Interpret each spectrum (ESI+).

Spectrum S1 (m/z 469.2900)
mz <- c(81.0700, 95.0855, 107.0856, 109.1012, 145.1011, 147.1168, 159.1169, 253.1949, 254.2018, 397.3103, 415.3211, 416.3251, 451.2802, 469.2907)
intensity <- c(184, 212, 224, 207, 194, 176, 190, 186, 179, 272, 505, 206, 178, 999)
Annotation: Ion formula probably C27H42NaO5+. This ion alone may not settle the call. Confidence 0.60. Elutes at 4.6 min.
Peak assignments: 81.0700 C6H9+ | 95.0855 C7H11+ | 107.0856 C8H11+ | 109.1012 C8H13+ | 145.1011 C11H13+ | 147.1168 C11H15+ | 159.1169 C12H15+ | 253.1949 C19H25+ | 451.2802 C27H40NaO4+ (loss of H2O) | 469.2907 precursor

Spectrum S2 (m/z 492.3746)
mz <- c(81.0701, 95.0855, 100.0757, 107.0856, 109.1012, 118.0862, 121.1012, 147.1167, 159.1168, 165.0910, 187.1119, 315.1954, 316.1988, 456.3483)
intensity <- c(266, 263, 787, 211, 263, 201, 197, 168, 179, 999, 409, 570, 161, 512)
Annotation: Low-mass fragments fit 159.1168 C12H15+, 147.1167 C11H15+, 118.0862 C5H12NO2+, 109.1012 C8H13+, 107.0856 C8H11+, 95.0855 C7H11+, 81.0701 C6H9+. Formula: undetermined. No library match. Elutes at 4.3 min.

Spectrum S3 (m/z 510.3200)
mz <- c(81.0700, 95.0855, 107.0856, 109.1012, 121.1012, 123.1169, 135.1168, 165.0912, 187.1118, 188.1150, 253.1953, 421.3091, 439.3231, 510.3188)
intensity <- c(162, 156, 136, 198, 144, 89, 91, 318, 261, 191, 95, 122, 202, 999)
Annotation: Low-mass fragments fit 135.1168 C10H15+, 123.1169 C9H15+, 109.1012 C8H13+, 107.0856 C8H11+, 95.0855 C7H11+, 81.0700 C6H9+. Candidate ion formulas, none certain: C31H44NO5+, score 0.28. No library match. Elutes at 4.4 min.

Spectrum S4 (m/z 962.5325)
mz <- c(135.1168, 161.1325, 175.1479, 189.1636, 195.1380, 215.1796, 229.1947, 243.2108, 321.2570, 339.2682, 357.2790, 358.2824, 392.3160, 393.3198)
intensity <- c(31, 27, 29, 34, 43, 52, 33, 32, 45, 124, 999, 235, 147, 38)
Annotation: Likely CC(CCC(=O)O)C1CCC2C3CCC4CC(OS(=O)(=O)O)CCC4(C)C3CC(O)C12C or a close isomer (C24H40O7S, [2M+NH4]+). This ion alone may not settle the call. Confidence 0.78. Elutes at 4.2 min.
Peak assignments: 195.1380 C12H19O2+ | 215.1796 C16H23+ | 321.2570 C24H33+ | 339.2682 C24H35O+ | 357.2790 C24H37O2+ | 392.3160 C24H42NO3+

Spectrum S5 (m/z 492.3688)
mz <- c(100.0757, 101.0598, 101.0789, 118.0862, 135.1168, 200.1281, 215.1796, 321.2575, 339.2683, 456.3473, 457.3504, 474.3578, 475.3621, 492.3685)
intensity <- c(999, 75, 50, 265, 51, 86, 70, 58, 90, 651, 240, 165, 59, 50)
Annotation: Likely Val-DCA, CC(C)C(NC(=O)CCC(C)C1CCC2C3CCC4CC(O)CCC4(C)C3CC(O)C12C)C(=O)O or a close isomer (C29H49NO5, [M+H]+). Class: Steroids and steroid derivatives. Confidence 0.72. Elutes at 4.7 min.
Peak assignments: 100.0757 C5H10NO+ | 101.0598 C5H9O2+ | 118.0862 C5H12NO2+ | 135.1168 C10H15+ | 200.1281 C10H18NO3+ | 215.1796 C16H23+ | 456.3473 C29H46NO3+ (loss of 2 H2O) | 474.3578 C29H48NO4+ (loss of H2O) | 492.3685 precursor

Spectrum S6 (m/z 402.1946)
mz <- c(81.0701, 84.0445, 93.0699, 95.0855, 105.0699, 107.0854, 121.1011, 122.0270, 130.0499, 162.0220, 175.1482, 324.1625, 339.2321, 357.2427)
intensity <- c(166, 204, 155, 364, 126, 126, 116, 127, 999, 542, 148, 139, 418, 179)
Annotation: Low-mass fragments fit 130.0499 C5H8NO3+, 107.0854 C8H11+, 105.0699 C8H9+, 95.0855 C7H11+, 93.0699 C7H9+, 84.0445 C4H6NO+, 81.0701 C6H9+. Possible markers: 84.0445 (glutamate or glutamine fragment). Formula: undetermined. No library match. Elutes at 4.4 min.

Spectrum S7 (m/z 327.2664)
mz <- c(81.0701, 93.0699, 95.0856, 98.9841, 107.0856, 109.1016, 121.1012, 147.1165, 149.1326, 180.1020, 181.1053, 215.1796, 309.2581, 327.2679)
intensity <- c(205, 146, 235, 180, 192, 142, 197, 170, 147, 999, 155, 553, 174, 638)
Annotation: Ion formula C23H35O+; adduct and structure open. Confidence 0.93. Elutes at 4.5 min.
Possible structures (probability): CC(CC=O)C1CCC2C3CCC4CC(O)CCC4(C)C3CC(O)C12C as [M+H-2H2O]+ (in silico), p=0.13 | C=C=CC(O)C1CCC2C3CCC4CC(O)CCC4(C)C3CCC12C as [M+H-H2O]+, p=0.03 | none of these, p=0.84
Peak assignments: 81.0701 C6H9+ | 93.0699 C7H9+ | 95.0856 C7H11+ | 107.0856 C8H11+ | 109.1016 C8H13+ | 147.1165 C11H15+ | 149.1326 C11H17+ | 215.1796 C16H23+ | 309.2581 C23H33+ (loss of H2O) | 327.2679 precursor

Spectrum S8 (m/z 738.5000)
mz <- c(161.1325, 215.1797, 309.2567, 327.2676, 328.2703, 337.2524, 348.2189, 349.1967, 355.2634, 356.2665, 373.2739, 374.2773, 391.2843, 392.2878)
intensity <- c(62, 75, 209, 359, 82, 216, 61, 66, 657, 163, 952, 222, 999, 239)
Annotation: Low-mass fragments fit 161.1325 C12H17+. Formula: undetermined. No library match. Elutes at 4.6 min.

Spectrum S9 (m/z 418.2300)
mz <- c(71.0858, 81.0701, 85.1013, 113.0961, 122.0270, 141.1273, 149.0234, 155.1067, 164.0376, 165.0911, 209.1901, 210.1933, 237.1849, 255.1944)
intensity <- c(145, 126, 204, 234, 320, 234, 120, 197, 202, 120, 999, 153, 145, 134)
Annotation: Low-mass fragments fit 85.1013 C6H13+, 81.0701 C6H9+, 71.0858 C5H11+. Formula: undetermined. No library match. Elutes at 4.3 min.

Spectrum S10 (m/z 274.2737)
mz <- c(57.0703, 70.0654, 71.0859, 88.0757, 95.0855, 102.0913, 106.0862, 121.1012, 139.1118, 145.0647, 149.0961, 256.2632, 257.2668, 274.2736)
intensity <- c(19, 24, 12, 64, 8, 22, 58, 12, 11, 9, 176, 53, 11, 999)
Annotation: Ion formula C16H36NO2+; adduct and structure open. Class: Fatty Acyls. Confidence 1.00. Elutes at 4.4 min.
Peak assignments: 57.0703 C4H9+ | 71.0859 C5H11+ | 95.0855 C7H11+ | 139.1118 C9H15O+ | 256.2632 C16H34NO+ (loss of H2O) | 274.2736 precursor

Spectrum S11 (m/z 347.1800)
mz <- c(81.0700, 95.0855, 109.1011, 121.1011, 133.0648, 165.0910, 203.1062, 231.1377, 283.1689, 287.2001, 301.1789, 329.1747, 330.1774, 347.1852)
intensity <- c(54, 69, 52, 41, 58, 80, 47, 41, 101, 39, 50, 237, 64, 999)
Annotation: Low-mass fragments fit 109.1011 C8H13+, 95.0855 C7H11+, 81.0700 C6H9+. Formula: undetermined. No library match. Elutes at 4.7 min.

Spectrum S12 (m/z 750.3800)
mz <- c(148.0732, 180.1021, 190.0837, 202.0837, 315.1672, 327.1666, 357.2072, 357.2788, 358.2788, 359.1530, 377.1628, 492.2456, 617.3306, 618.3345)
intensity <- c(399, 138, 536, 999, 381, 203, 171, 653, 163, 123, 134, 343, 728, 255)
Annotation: Formula: undetermined. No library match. Elutes at 4.7 min.

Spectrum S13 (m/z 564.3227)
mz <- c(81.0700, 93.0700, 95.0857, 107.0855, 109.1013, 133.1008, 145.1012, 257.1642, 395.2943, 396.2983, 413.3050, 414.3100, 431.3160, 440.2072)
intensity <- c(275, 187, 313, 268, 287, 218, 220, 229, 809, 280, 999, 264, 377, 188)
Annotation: Low-mass fragments fit 145.1012 C11H13+, 133.1008 C10H13+, 109.1013 C8H13+, 107.0855 C8H11+, 95.0857 C7H11+, 93.0700 C7H9+, 81.0700 C6H9+. Formula: undetermined. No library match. Elutes at 4.3 min.

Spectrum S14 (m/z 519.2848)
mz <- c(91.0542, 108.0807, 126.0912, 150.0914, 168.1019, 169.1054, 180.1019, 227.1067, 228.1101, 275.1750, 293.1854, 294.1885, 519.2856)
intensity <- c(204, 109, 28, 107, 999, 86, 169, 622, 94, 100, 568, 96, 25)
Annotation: Low-mass fragments fit 108.0807 C7H10N+, 91.0542 C7H7+. Possible markers: 91.0542 (benzyl or tropylium). Formula: undetermined. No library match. Elutes at 4.6 min.

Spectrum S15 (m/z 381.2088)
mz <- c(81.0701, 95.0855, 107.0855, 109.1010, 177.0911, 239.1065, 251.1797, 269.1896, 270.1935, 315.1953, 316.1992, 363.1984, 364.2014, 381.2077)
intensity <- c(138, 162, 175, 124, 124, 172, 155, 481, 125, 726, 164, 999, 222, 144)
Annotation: Ion formula probably C21H33O4S+. Confidence 0.54. Elutes at 4.5 min.
Peak assignments: 81.0701 C6H9+ | 95.0855 C7H11+ | 107.0855 C8H11+ | 109.1010 C8H13+ | 177.0911 C11H13O2+ | 251.1797 C19H23+ | 269.1896 C19H25O+ | 315.1953 C20H27O3+ (loss of CH6OS) | 363.1984 C21H31O3S+ (loss of H2O) | 381.2077 precursor

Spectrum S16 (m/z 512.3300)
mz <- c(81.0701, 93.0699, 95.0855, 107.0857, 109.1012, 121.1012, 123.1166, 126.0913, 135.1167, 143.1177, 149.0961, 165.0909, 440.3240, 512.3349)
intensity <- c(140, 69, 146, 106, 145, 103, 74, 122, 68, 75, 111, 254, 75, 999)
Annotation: Low-mass fragments fit 135.1167 C10H15+, 123.1166 C9H15+, 109.1012 C8H13+, 107.0857 C8H11+, 95.0855 C7H11+, 93.0699 C7H9+, 81.0701 C6H9+. Formula: undetermined. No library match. Elutes at 4.4 min.

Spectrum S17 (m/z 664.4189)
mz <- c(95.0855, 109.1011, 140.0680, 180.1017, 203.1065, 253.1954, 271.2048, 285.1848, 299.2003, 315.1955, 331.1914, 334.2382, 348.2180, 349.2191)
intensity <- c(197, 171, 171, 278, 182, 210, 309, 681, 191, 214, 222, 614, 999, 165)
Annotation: Low-mass fragments fit 109.1011 C8H13+, 95.0855 C7H11+. Candidate ion formulas, none certain: C40H58NO7+, score 0.12. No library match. Elutes at 4.6 min.

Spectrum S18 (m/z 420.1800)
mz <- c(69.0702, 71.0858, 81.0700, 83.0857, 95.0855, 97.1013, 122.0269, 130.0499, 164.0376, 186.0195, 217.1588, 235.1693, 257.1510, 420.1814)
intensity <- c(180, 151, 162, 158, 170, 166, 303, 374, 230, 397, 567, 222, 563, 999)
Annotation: Low-mass fragments fit 130.0499 C5H8NO3+, 97.1013 C7H13+, 95.0855 C7H11+, 83.0857 C6H11+, 81.0700 C6H9+, 71.0858 C5H11+, 69.0702 C5H9+. Candidate ion formulas, none certain: C17H30N3O7S+, score 0.15. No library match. Elutes at 4.3 min.

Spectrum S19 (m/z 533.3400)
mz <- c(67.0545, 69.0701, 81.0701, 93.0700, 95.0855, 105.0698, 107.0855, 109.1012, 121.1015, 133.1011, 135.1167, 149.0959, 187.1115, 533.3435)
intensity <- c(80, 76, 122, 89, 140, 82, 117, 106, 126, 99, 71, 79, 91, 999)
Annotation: Low-mass fragments fit 135.1167 C10H15+, 133.1011 C10H13+, 109.1012 C8H13+, 107.0855 C8H11+, 105.0698 C8H9+, 95.0855 C7H11+, 93.0700 C7H9+, 81.0701 C6H9+, 69.0701 C5H9+, 67.0545 C5H7+. Candidate ion formulas, none certain: C30H49N2O4S+, score 0.42; C26H49N2O9+, score 0.09. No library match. Elutes at 4.6 min.

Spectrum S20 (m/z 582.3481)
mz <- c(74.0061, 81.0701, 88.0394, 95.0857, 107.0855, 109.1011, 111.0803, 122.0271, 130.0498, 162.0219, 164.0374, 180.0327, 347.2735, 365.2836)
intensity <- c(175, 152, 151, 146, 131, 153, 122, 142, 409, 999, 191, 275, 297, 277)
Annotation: Low-mass fragments fit 130.0498 C5H8NO3+, 109.1011 C8H13+, 107.0855 C8H11+, 95.0857 C7H11+, 88.0394 C3H6NO2+, 81.0701 C6H9+. Formula: undetermined. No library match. Elutes at 4.4 min.

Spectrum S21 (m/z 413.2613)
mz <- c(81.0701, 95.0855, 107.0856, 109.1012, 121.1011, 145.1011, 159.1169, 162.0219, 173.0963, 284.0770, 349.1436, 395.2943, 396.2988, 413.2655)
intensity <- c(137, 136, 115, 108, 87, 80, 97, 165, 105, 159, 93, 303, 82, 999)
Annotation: Low-mass fragments fit 159.1169 C12H15+, 145.1011 C11H13+, 109.1012 C8H13+, 107.0856 C8H11+, 95.0855 C7H11+, 81.0701 C6H9+. Formula: undetermined. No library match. Elutes at 4.5 min.

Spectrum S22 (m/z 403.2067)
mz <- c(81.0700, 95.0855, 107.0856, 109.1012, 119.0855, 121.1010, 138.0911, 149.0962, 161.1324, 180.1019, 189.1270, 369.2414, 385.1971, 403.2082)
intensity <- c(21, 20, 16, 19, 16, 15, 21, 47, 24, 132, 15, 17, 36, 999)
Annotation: Ion formula probably C21H32NaO6+. Confidence 0.71. Elutes at 4.6 min.
Peak assignments: 81.0700 C6H9+ | 95.0855 C7H11+ | 107.0856 C8H11+ | 109.1012 C8H13+ | 119.0855 C9H11+ | 149.0962 C10H13O+ | 161.1324 C12H17+ | 189.1270 C13H17O+ | 385.1971 C21H30NaO5+ (loss of H2O) | 403.2082 precursor

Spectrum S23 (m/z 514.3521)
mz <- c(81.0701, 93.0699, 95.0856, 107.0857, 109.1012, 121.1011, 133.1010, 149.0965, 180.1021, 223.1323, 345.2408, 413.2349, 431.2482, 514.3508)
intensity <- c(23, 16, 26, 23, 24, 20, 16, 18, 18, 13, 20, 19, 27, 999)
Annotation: Ion formula probably C31H48NO5+. This ion alone may not settle the call. Confidence 0.82. Elutes at 4.7 min.
Peak assignments: 81.0701 C6H9+ | 93.0699 C7H9+ | 95.0856 C7H11+ | 107.0857 C8H11+ | 109.1012 C8H13+ | 133.1010 C10H13+ | 149.0965 C10H13O+ | 180.1021 C10H14NO2+ | 223.1323 C13H19O3+ | 345.2408 C22H33O3+ | 413.2349 C25H33O5+ | 514.3508 precursor

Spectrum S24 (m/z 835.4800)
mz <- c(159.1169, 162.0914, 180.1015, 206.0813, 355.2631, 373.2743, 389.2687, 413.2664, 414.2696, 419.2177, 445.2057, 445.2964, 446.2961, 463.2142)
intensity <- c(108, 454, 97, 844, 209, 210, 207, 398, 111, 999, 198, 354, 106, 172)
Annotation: Low-mass fragments fit 159.1169 C12H15+. Formula: undetermined. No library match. Elutes at 4.6 min.

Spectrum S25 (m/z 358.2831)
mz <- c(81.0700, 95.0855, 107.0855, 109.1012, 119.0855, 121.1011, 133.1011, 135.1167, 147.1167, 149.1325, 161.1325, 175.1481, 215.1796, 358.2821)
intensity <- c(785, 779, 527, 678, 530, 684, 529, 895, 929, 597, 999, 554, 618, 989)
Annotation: Low-mass fragments fit 161.1325 C12H17+, 149.1325 C11H17+, 147.1167 C11H15+, 135.1167 C10H15+, 133.1011 C10H13+, 119.0855 C9H11+, 109.1012 C8H13+, 107.0855 C8H11+, 95.0855 C7H11+, 81.0700 C6H9+. Formula: undetermined. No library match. Elutes at 4.4 min.

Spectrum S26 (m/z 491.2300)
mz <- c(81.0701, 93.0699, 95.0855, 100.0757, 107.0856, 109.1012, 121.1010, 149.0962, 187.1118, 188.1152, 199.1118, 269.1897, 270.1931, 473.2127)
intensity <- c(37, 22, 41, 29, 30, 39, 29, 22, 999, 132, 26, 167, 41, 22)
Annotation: Ion formula probably C26H35O9+. Confidence 0.55. Elutes at 4.4 min.
Peak assignments: 95.0855 C7H11+ | 187.1118 C13H15O+ | 269.1897 C19H25O+

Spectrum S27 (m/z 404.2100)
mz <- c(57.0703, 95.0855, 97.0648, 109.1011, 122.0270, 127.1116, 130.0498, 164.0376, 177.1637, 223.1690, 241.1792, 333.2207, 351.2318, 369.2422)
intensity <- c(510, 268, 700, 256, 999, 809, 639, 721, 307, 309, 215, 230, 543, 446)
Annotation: Ion C19H34NO6S+, likely [M+H]+ of C19H33NO6S; structure open. Confidence 0.71. Elutes at 4.3 min.
Peak assignments: 57.0703 C4H9+ | 95.0855 C7H11+ | 97.0648 C6H9O+ | 109.1011 C8H13+ | 122.0270 C3H8NO2S+ | 127.1116 C8H15O+ | 130.0498 C5H8NO3+ | 164.0376 C5H10NO3S+ | 177.1637 C13H21+ | 223.1690 C14H23O2+ | 241.1792 C14H25O3+

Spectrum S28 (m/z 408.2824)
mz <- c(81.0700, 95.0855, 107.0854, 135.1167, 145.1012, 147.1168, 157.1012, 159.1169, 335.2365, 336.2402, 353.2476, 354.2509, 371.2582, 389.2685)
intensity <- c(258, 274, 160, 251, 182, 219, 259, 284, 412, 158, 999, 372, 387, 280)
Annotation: Ion C24H39O5+, likely [M+H]+ of C24H38O5; structure open. The selected precursor is its M+1 isotope peak. Confidence 0.88. Elutes at 4.3 min.

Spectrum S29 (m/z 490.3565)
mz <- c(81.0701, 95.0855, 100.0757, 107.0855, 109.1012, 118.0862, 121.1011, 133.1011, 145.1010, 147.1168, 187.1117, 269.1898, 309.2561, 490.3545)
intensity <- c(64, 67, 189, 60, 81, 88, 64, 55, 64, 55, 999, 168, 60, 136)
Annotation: Candidate ion formulas, none certain: C26H52NO5S+, score 0.57. Under C26H52NO5S+: assigned ions: 309.2561 C23H33+, 269.1898 C19H25O+, 187.1117 C13H15O+, 147.1168 C11H15+, 145.1010 C11H13+, 133.1011 C10H13+, 118.0862 C5H12NO2+, 109.1012 C8H13+, 107.0855 C8H11+, 100.0757 C5H10NO+, 95.0855 C7H11+, 81.0701 C6H9+. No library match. Elutes at 4.4 min.

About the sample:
Organism: Rattus norvegicus
Acquired on: Q Exactive
This injection: material: feces
Project: ONR RatStudy
Accession: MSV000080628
